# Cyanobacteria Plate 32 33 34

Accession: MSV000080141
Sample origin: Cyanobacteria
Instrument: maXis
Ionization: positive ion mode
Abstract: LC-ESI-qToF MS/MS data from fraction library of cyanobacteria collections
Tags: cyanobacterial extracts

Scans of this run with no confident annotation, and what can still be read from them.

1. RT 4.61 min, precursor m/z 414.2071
414.208 | 1000 <precursor>,
166.067 | 292,
168.049 | 263,
152.052 | 170,
296.127 | 158,
169.055 | 153 <C8H11NOS+•>,
292.096 | 150 <C13H19NNaO3S+>,
224.114 | 125,
166.035 | 123,
250.125 | 119,
184.043 | 117 <C8H10NO2S+>,
153.059 | 116,
218.065 | 115,
194.061 | 112
What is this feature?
Ion formula probably C22H33NNaO3S+. Another ion of the same compound would help confirm this.

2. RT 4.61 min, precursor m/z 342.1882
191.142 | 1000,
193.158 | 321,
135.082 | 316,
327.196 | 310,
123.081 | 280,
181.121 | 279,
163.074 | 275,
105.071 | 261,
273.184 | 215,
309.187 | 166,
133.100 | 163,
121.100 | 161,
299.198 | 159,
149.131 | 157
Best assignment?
Low-mass fragments fit 133.100 C10H13+, 105.071 C8H9+.

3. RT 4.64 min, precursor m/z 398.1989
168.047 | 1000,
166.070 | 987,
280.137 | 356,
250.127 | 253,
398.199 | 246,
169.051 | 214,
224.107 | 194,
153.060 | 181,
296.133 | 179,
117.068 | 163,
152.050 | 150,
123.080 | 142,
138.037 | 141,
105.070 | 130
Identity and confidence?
Low-mass fragments fit 105.070 C8H9+.

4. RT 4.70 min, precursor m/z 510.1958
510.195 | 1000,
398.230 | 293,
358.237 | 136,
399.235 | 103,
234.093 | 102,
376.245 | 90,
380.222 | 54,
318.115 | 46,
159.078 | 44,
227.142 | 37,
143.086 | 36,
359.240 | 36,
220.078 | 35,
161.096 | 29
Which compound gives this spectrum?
Low-mass fragments fit 143.086 C11H11+.

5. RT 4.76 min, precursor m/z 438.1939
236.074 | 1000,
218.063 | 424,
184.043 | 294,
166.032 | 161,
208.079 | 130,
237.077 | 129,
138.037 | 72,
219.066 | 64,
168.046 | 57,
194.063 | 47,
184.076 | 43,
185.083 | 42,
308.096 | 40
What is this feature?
Tentative formulas, best first: C22H32NO6S+ (score 0.35, explains 100%).

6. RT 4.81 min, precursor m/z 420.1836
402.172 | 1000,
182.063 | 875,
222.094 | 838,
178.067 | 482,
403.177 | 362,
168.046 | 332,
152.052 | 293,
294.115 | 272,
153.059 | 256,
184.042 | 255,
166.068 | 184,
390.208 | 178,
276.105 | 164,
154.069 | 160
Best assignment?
Tentative formulas, best first: C20H31NNaO5S+ (score 0.10, explains 92%). Losses from the precursor: H2O to 402.172.

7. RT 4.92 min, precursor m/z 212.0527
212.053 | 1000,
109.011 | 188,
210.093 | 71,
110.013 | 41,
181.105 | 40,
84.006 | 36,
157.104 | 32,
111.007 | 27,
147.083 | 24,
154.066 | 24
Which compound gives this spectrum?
Ion formula probably C13H10NS+.

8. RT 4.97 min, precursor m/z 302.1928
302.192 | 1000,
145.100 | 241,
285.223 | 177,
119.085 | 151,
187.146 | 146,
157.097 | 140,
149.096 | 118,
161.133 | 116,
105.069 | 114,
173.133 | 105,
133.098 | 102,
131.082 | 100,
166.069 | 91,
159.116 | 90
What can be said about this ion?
Low-mass fragments fit 173.133 C13H17+, 161.133 C12H17+, 119.085 C9H11+.

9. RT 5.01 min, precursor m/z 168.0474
168.048 | 1000,
126.001 | 139 <C5H4NOS+ loss of C3H6>,
125.029 | 92 <C6H7NS+•>,
140.056 | 92,
124.087 | 87,
153.024 | 87 <C7H7NOS+•>,
127.009 | 74 <C5H5NOS+•>,
124.020 | 72,
98.009 | 66,
99.009 | 42
Annotation?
Ion formula probably C8H10NOS+. The call may need more than this one scan.
Chance of each structure for C8H9NOS [M+H]+: 0.11 2-(2-methylcyclopropyl)-1,3-thiazole-5-carbaldehyde, CC1CC1c1ncc(C=O)s1; 0.03 2-(2-methylcyclopropyl)-1,3-thiazole-4-carbaldehyde, CC1CC1c1nc(C=O)cs1; 0.86 none of these

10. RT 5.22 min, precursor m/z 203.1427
203.143 | 1000 <precursor>,
170.109 | 817 <C13H14+•>,
155.085 | 338 <C12H11+ loss of C2H8O>,
185.132 | 301 <C14H17+ loss of H2O>,
160.086 | 126,
145.064 | 117 <C10H9O+ loss of C4H10>,
157.100 | 97 <C12H13+ loss of C2H6O>,
156.090 | 94,
143.083 | 93,
119.084 | 93,
171.112 | 79,
174.103 | 76,
159.116 | 75 <C12H15+ loss of C2H4O>,
142.076 | 73
What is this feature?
Likely formula C14H18O ([M+H]+, ion C14H19O+).

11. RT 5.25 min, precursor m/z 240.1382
105.070 | 1000 <C8H9+>,
240.138 | 517 <precursor>,
106.072 | 154,
222.127 | 125 <C16H16N+ loss of H2O>,
198.126 | 108,
103.055 | 94 <C8H7+>,
223.130 | 47,
143.082 | 46
Which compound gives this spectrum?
Ion formula probably C16H18NO+. The call may need more than this one scan.
Chance of each structure for C16H17NO [M+H]+: 0.17 2-phenyl-N-(2-phenylethyl)acetamide, O=C(Cc1ccccc1)NCCc1ccccc1; 0.83 none of these

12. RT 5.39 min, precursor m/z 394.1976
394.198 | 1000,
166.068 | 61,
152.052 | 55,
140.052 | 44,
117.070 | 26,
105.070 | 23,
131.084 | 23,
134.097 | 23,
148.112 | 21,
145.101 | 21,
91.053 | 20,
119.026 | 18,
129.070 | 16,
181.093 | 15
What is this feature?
Low-mass fragments fit 148.112 C10H14N+, 145.101 C11H13+, 134.097 C9H12N+, 129.070 C10H9+, 117.070 C9H9+, 105.070 C8H9+.

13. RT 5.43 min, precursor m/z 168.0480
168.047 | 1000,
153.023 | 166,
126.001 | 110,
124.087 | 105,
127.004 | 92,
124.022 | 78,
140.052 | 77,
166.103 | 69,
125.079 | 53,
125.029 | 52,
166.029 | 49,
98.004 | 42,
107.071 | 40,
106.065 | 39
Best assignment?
Ion formula probably C8H10NOS+. The call may need more than this one scan.

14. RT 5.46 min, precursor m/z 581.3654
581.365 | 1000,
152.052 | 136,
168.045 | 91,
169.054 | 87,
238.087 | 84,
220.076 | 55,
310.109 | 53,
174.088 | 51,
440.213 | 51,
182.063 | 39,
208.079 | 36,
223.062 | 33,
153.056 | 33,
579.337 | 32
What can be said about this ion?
Ion formula probably C30H54NaO9+. Another ion of the same compound would help confirm this.

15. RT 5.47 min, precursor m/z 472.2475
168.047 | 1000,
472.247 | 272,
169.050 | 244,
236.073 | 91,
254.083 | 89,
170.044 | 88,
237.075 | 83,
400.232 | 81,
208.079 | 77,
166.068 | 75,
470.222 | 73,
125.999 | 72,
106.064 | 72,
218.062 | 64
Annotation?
Tentative formulas, best first: C22H38N3O6S+ (score 0.10, explains 84%).

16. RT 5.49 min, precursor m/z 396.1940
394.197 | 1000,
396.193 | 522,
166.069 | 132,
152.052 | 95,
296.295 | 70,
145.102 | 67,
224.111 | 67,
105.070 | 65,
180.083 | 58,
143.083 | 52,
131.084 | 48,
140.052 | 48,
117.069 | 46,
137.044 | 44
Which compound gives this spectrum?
Low-mass fragments fit 145.102 C11H13+, 105.070 C8H9+.

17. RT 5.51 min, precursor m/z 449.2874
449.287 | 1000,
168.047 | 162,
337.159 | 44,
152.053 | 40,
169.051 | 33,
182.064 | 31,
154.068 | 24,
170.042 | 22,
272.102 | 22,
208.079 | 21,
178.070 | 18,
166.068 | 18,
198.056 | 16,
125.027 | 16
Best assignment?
Ion formula C24H42NaO6+; adduct and structure open. Another ion of the same compound would help confirm this.

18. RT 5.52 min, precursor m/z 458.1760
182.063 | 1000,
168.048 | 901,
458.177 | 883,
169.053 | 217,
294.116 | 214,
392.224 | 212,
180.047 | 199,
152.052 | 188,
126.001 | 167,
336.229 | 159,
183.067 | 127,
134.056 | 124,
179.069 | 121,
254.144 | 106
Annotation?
Tentative formulas, best first: C23H28N3O5S+ (score 0.15, explains 83%).

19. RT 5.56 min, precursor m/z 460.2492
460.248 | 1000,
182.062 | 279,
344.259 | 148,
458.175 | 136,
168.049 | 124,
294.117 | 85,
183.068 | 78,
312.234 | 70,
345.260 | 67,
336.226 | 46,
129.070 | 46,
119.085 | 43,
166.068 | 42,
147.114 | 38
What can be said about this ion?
Low-mass fragments fit 129.070 C10H9+, 119.085 C9H11+.

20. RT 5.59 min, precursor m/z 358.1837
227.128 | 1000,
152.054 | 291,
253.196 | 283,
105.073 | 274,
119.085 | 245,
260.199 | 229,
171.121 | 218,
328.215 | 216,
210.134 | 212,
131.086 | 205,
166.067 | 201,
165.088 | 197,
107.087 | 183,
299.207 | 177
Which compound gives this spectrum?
Low-mass fragments fit 131.086 C10H11+, 119.085 C9H11+.

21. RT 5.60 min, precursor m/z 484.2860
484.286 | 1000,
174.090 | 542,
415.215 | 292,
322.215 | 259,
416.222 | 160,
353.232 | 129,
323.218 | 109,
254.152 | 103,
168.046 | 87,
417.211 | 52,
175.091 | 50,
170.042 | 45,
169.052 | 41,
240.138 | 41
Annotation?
Losses from the precursor: C5H8 to 416.222.

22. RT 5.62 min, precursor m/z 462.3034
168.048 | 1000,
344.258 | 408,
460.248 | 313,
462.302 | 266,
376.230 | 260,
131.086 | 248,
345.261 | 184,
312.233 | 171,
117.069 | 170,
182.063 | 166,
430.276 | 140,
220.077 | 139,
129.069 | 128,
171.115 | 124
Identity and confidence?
Losses from the precursor: CH4O to 430.276. Low-mass fragments fit 131.086 C10H11+, 129.069 C10H9+, 117.069 C9H9+.

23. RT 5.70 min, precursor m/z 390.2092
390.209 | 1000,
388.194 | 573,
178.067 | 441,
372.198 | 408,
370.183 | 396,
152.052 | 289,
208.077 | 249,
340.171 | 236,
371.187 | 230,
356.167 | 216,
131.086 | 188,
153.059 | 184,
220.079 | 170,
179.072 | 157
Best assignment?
Tentative formulas, best first: C22H32NO3S+ (score 0.32, explains 90%). Losses from the precursor: H2O to 372.198. Low-mass fragments fit 131.086 C10H11+.

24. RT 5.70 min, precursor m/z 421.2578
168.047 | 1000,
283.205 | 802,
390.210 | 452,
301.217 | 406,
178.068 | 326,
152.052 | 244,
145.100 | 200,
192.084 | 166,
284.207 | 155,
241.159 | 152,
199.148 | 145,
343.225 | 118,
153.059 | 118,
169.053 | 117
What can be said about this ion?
Ion formula probably C24H37O6+. Some main peaks are unassigned, so the spectrum may be mixed.

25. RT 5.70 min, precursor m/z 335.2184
247.131 | 1000 <C13H20NaO3+ loss of C5H12O>,
335.220 | 437 <precursor>,
294.242 | 190,
248.135 | 95,
157.105 | 77,
259.201 | 72,
295.250 | 72,
173.134 | 70,
318.214 | 69,
133.100 | 68,
172.092 | 67,
317.212 | 66,
333.196 | 63,
189.124 | 62 <C11H18NaO+>
What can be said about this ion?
Ion formula probably C18H32NaO4+. This scan alone may not settle the call.

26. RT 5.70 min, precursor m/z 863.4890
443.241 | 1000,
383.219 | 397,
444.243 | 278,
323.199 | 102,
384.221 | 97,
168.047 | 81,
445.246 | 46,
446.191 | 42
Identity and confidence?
Ion formula probably C48H72NaO12+.

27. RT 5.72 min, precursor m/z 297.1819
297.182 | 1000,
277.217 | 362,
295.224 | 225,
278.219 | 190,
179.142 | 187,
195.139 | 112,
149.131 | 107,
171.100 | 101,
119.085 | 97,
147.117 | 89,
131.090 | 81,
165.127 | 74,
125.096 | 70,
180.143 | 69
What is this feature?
Ion formula probably C18H26NaO2+. Another ion of the same compound would help confirm this.

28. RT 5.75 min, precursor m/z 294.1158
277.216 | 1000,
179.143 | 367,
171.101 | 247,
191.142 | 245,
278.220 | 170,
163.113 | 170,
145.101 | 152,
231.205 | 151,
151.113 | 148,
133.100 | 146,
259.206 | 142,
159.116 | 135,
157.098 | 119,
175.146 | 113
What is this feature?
Low-mass fragments fit 163.113 C11H15O+, 151.113 C10H15O+, 145.101 C11H13+.

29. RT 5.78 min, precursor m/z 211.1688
161.132 | 1000 <C12H17+ loss of CH6O2>,
179.142 | 482 <C12H19O+ loss of CH4O>,
119.084 | 342,
137.132 | 318 <C10H17+ loss of C3H6O2>,
95.086 | 226 <C7H11+>,
162.135 | 138,
133.101 | 135 <C10H13+ loss of C3H10O2>,
135.115 | 111,
109.100 | 106,
105.069 | 103 <C8H9+>,
137.096 | 101 <C9H13O+ loss of C4H10O>,
134.105 | 91,
91.054 | 85 <C7H7+>,
141.091 | 84 <C8H13O2+ loss of C5H10>
What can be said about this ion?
A weak lead: FA 12:2 methyl ester, C13H22O2, [M+H]+.
